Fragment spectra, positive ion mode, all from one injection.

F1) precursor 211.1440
**strong, over 40%** 211.1441 [C11H19N2O2+ (precursor)]
**medium, 10 to 40%** 70.0653 [C4H8N+], 86.0965 [C5H12N+], 98.0599 [C5H8NO+], 138.1278 [C9H16N+ (C2H3NO2 lost)], 188.9238, 193.9297
**weak, up to 10%** 170.9144, 183.1494 [C10H19N2O+ (CO lost)], 188.7886
Assignment: Tentatively Cyclo(proline-leucine), CC(C)CC1NC(=O)C2CCCN2C1=O or a related isomer (C11H18N2O2, [M+H]+). Likely class: Carboxylic acids and derivatives. (p = 0.62). Retention time: 2.5 min.
Candidates for C11H18N2O2 [M+H]+, with the chance of each: Cyclo(proline-leucine), CC(C)CC1NC(=O)C2CCCN2C1=O: 0.62 | CC(C)CC1C(=O)NC2CCCN2C1=O: 0.04 | not listed: 0.34

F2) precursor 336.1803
**strong, over 40%** 190.1229 [C12H16NO+], 336.1804 [C18H26NO5+ (precursor)]
**weak, up to 10%** 116.9656, 156.8270, 208.1314, 215.0868, 267.0469
Assignment: C18H26NO5+; most likely C18H25NO5 as [M+H]+. No structure assigned. (p = 0.71). Retention time: 2.7 min.

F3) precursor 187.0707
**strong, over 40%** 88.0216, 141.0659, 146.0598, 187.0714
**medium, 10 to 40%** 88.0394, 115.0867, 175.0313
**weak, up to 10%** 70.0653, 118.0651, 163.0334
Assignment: Precursor loses CH2O2 to 141.0659. Formula: undetermined. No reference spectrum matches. Retention time: 3.0 min.

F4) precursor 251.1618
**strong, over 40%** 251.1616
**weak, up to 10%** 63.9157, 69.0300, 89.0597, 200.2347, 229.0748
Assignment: Best ion formula, uncertain: C13H24NaO3+. Retention time: 3.5 min.

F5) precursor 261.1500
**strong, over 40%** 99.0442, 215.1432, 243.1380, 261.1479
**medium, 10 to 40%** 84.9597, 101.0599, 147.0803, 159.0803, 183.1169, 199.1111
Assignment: Formula: undetermined. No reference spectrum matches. Retention time: 4.1 min.

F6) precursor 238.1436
**strong, over 40%** 178.1226 [C11H16NO+ (C2H4O2 lost)], 238.1435 [C13H20NO3+ (precursor)]
**weak, up to 10%** 54.9459, 87.8663, 121.1008 [C9H13+]
Assignment: C13H20NO3+; most likely C13H19NO3 as [M+H]+. No structure assigned. (p = 0.90). Retention time: 4.7 min.

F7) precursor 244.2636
**strong, over 40%** 244.2630 [C15H34NO+ (precursor)]
**medium, 10 to 40%** 57.0704 [C4H9+], 62.0604 [C2H8NO+]
**weak, up to 10%** 57.9584, 71.0859 [C5H11+], 134.0770
Assignment: C15H34NO+; most likely C15H33NO as [M+H]+. No structure assigned. (p = 0.89). Retention time: 5.3 min.
Candidates for C15H33NO [M+H]+, with the chance of each: 2-(11-methyldodecylamino)ethanol, CC(C)CCCCCCCCCCNCCO: 0.08 | 2-(tridecan-2-ylamino)ethanol, CCCCCCCCCCCC(C)NCCO: 0.05 | laurixamine, CCCCCCCCCCCCOCCCN: 0.04 | not listed: 0.83

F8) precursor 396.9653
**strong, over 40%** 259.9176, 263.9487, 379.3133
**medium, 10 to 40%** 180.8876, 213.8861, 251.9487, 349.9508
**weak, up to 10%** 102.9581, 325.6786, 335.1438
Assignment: Reads as inorganic or metal-containing ion. (p = 0.65). Retention time: 6.0 min.

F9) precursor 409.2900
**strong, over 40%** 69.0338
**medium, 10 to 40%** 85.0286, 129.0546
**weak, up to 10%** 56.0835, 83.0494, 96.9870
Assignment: Tentative formulas, best first: C19H41N2O7+ (score 0.16, explains 80%). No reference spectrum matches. Retention time: 6.1 min.

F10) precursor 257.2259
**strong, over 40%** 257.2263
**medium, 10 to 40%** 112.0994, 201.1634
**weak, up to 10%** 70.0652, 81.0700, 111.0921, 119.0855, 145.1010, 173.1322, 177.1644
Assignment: Precursor loses C4H8 to 201.1634. Formula: undetermined. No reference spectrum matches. Retention time: 7.1 min.

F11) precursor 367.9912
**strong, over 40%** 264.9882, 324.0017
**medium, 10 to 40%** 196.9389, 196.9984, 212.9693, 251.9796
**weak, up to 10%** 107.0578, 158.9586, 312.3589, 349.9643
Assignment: Likely iron adduct ion: FeC9H14NO11+. (p = 0.80). Retention time: 7.2 min.

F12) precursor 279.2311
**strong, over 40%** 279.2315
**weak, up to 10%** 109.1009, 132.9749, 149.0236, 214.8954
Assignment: Best ion formula, uncertain: C18H31O2+. A better scan would help confirm this. Retention time: 7.7 min.

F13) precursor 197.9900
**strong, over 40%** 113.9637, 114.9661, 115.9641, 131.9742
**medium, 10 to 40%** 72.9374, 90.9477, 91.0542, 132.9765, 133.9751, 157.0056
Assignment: Reads as inorganic or metal-containing ion. (p = 0.80). Retention time: 8.1 min.

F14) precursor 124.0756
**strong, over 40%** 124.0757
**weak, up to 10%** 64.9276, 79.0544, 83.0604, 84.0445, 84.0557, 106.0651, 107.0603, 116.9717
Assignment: C7H10NO+; most likely C7H9NO as [M+H]+. No structure assigned. Retention time: 9.0 min.

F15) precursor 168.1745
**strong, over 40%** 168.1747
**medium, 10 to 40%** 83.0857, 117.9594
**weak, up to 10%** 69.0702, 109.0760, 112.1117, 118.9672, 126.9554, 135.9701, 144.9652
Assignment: Composition C11H22N+; not identified further. Retention time: 9.0 min.

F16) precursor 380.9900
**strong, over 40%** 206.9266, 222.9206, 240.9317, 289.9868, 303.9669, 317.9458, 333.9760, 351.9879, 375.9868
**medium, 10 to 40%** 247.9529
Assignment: Reads as inorganic or metal-containing ion. (p = 0.80). Retention time: 12.0 min.

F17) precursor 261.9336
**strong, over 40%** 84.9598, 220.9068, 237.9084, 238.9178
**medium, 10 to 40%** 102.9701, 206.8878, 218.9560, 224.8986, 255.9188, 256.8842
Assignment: Reads as inorganic or metal-containing ion. (p = 0.80). Retention time: 12.1 min.

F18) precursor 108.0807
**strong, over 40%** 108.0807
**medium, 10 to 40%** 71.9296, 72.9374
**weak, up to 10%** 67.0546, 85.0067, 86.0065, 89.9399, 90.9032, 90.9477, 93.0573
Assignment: Best ion formula, uncertain: C7H10N+. Retention time: 12.5 min.

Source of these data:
Sample origin: Rattus norvegicus
Instrument: Q Exactive
Preparation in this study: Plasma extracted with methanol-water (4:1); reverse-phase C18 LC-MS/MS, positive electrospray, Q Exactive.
Strain: Sprague-Dawley
Method: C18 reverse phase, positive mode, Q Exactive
Material: blood plasma
Treatment: prebiotic diet
Extract: methanol-water (4:1)
Light cycle: normal light-dark
Time: day 60
Latitude and longitude as deposited: 40.10 N, 102.50 W
Title: ONR Primary - Rat - plasma
Tags: GNPS, ONR, sleep, metabolomics
